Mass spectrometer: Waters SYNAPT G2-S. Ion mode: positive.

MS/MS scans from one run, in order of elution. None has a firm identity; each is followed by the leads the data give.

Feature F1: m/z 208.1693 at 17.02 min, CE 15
192.1382 (999, C12H18NO+ (CH4 lost)), 208.1683 (846, precursor), 193.1457 (444, C12H19NO+•), 176.1069 (299), 178.1224 (274, C11H16NO+ (C2H6 lost)), 177.1160 (190), 162.0884 (61), 194.1511 (56), 136.0741 (48), 165.1165 (42), 178.1697 (40), 162.0935 (39), 194.1418 (36), 137.0824 (33)
Ion formula probably C13H22NO+. (p = 0.57).
Structure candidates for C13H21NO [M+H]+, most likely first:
CC(C)(C)c1ccc(O)c(C(C)(C)C)n1 (in silico), p=13%
not listed, p=87%

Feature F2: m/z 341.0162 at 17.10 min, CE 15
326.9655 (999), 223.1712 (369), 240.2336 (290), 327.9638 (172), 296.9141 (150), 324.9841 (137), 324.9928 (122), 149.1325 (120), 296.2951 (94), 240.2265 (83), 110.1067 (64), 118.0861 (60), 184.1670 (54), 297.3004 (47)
Low-mass fragments fit 118.0861 C5H12NO2+.

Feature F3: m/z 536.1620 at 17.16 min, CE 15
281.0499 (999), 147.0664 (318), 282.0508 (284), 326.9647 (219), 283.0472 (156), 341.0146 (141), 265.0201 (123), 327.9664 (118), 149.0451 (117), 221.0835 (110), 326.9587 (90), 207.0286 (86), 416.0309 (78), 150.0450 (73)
Likely siloxane background ion. (p = 0.95)

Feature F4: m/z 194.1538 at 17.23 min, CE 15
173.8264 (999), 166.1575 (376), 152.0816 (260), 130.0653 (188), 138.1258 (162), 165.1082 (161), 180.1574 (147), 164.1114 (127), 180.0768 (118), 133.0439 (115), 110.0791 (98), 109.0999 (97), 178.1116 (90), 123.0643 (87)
Ion formula probably C12H20NO+. This scan alone may not settle the call. Some main peaks are unassigned, so the spectrum may be mixed.

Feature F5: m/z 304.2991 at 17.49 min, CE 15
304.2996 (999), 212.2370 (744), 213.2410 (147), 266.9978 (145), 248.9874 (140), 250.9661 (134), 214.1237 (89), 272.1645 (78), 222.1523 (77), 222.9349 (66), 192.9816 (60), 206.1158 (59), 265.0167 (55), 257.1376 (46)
Tentatively Benzododecinium, CCCCCCCCCCCC[N+](C)(C)Cc1ccccc1 or a related isomer (C21H38N, [M]+).

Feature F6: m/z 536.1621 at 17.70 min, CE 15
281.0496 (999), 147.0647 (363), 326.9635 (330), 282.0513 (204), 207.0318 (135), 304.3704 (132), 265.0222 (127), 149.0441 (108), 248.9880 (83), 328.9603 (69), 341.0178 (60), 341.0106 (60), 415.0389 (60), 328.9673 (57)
Likely siloxane background ion. (p = 0.95)

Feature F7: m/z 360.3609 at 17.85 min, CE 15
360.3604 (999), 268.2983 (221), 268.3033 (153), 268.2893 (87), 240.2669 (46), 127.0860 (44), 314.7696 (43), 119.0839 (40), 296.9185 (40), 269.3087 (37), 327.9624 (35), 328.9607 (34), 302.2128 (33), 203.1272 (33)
Ion formula probably C25H46N+.

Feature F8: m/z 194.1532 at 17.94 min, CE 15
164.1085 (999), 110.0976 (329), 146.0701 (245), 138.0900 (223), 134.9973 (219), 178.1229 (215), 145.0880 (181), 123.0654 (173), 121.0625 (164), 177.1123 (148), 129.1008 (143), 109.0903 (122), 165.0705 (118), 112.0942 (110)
Composition C12H20NO+; not identified further.

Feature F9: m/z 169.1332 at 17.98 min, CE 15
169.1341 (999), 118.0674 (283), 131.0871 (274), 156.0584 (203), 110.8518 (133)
Composition C9H17N2O+; not identified further. This scan alone may not settle the call.

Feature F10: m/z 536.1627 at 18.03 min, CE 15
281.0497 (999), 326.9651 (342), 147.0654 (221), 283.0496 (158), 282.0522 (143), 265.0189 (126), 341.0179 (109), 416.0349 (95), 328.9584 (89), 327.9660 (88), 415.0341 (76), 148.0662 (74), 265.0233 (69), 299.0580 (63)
Likely siloxane background ion. (p = 0.95)

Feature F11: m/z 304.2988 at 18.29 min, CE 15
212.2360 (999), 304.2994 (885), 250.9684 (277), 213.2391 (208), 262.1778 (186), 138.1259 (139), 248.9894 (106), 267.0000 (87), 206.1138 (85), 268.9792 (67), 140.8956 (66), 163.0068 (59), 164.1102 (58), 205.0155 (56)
Ion formula probably C21H38N+.

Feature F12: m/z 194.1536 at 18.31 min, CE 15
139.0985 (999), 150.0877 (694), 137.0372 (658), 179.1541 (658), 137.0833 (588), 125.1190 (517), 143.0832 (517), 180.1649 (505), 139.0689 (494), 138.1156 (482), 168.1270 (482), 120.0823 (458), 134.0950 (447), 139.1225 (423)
Ion formula probably C12H20NO+. Some main peaks are unassigned, so the spectrum may be mixed.

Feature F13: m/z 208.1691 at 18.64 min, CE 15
208.1692 (999, precursor), 192.1388 (849, C12H18NO+ (CH4 lost)), 193.1455 (552, C12H19NO+•), 178.1226 (320, C11H16NO+ (C2H6 lost)), 162.0915 (173), 177.1158 (153), 176.1081 (125), 193.1700 (89), 165.1145 (83), 179.1266 (82), 136.0764 (68, C8H10NO+ (C5H12 lost)), 194.1435 (47), 148.0777 (45), 163.0993 (43)
Ion formula probably C13H22NO+. (p = 0.57).
Structure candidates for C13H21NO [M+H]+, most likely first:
CC(C)(C)c1ccc(O)c(C(C)(C)C)n1 (in silico), p=13%
not listed, p=87%

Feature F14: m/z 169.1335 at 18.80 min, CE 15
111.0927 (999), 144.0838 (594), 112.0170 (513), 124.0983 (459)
Ion formula probably C9H17N2O+.

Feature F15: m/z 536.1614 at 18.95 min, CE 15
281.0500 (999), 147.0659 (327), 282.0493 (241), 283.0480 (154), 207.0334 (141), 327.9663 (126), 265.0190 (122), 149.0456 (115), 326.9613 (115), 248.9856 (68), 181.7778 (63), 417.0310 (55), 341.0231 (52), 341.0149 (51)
Likely siloxane background ion. (p = 0.95)

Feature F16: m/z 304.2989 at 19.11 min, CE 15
304.2978 (999, precursor), 212.2369 (633, C14H30N+ (C7H8 lost)), 213.2388 (108), 262.1827 (80), 248.9905 (67), 250.9687 (66), 266.0215 (53), 265.0216 (49), 288.1570 (48), 239.2573 (47), 206.1189 (45), 174.1595 (38), 252.9492 (36), 139.9992 (35)
Tentatively Benzododecinium, CCCCCCCCCCCC[N+](C)(C)Cc1ccccc1 or a related isomer (C21H38N, [M]+). (p = 0.56).
Structure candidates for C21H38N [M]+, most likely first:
Benzododecinium, CCCCCCCCCCCC[N+](C)(C)Cc1ccccc1, p=56%
not listed, p=44%

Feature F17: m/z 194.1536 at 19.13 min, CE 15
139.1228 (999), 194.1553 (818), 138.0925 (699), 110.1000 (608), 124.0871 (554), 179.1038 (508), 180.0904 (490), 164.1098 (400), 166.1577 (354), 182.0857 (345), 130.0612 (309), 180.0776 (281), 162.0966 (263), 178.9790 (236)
Ion formula probably C12H20NO+. Some main peaks are unassigned, so the spectrum may be mixed.

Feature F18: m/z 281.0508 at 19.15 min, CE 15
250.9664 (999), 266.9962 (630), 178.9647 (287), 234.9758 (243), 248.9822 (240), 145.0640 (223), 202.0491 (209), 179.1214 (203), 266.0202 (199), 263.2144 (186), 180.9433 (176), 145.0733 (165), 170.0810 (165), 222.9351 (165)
No confident match or formula.

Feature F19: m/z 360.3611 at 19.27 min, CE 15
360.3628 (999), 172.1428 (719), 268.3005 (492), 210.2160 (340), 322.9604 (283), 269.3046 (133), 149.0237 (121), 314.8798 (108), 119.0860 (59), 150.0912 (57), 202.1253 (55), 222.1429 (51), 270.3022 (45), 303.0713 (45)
Ion formula probably C25H46N+. Some main peaks are unassigned, so the spectrum may be mixed.

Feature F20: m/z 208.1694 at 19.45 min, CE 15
208.1697 (999, precursor), 192.1377 (625, C12H18NO+ (CH4 lost)), 193.1459 (499, C12H19NO+•), 178.1230 (374, C11H16NO+ (C2H6 lost)), 176.1068 (119), 179.1249 (95), 162.0930 (90), 177.1132 (84), 194.1489 (73), 193.1702 (52), 165.1140 (49), 135.0675 (43), 151.0996 (36), 137.0828 (36)
Ion formula probably C13H22NO+. (p = 0.57).
Structure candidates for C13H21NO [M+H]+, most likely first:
CC(C)(C)c1ccc(O)c(C(C)(C)C)n1 (in silico), p=13%
not listed, p=87%

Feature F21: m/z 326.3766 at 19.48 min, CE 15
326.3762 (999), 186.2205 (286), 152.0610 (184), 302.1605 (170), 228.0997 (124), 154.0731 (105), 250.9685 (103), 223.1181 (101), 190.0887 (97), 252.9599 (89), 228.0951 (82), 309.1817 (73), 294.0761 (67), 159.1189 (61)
Ion formula probably C22H48N+. The spectrum may be mixed.

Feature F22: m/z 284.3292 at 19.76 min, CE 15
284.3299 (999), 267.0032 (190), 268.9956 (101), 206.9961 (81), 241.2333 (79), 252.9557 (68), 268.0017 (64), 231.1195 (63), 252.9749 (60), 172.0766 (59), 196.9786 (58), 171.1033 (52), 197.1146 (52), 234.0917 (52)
Ion formula probably C19H42N+. This scan alone may not settle the call.

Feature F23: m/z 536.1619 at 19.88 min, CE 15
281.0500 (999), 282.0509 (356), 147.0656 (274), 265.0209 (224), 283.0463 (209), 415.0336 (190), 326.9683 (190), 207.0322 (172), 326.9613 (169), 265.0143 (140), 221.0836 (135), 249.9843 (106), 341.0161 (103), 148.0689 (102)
Likely siloxane background ion. (p = 0.95)

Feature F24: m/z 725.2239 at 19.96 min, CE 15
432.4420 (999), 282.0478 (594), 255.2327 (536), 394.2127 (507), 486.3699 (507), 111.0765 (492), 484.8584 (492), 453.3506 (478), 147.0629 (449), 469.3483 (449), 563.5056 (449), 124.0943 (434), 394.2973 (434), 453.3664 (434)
Ion formula probably C33H41O18+. This scan alone may not settle the call. Some main peaks are unassigned, so the spectrum may be mixed.

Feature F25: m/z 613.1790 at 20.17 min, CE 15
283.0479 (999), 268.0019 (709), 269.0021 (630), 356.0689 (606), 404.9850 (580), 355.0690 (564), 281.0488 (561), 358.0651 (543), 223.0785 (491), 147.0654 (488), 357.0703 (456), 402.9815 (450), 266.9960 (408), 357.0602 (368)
Unassigned.

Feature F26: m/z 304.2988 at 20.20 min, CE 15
212.2377 (999, C14H30N+ (C7H8 lost)), 304.2983 (762, precursor), 213.2395 (161), 262.1788 (81), 248.1119 (70), 153.0900 (61), 228.1402 (61), 204.1413 (57), 250.9662 (46), 260.1614 (46), 178.9641 (37), 203.0375 (36), 268.8022 (33), 301.8989 (33)
Tentatively Benzododecinium, CCCCCCCCCCCC[N+](C)(C)Cc1ccccc1 or a related isomer (C21H38N, [M]+). (p = 0.56).
Structure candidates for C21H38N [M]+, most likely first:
Benzododecinium, CCCCCCCCCCCC[N+](C)(C)Cc1ccccc1, p=56%
not listed, p=44%

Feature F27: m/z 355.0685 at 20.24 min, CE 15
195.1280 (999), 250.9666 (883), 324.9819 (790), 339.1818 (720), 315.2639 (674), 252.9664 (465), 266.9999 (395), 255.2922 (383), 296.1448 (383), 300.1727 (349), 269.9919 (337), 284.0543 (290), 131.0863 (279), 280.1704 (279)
Low-mass fragments fit 131.0863 C10H11+.

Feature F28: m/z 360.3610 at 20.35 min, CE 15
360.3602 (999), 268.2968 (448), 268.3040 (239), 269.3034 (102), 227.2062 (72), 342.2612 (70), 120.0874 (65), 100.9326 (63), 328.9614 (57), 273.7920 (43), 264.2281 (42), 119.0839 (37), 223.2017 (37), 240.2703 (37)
Ion formula probably C25H46N+.

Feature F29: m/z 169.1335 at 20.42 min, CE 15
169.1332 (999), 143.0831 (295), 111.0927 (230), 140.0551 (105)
Ion formula probably C9H17N2O+. This scan alone may not settle the call.
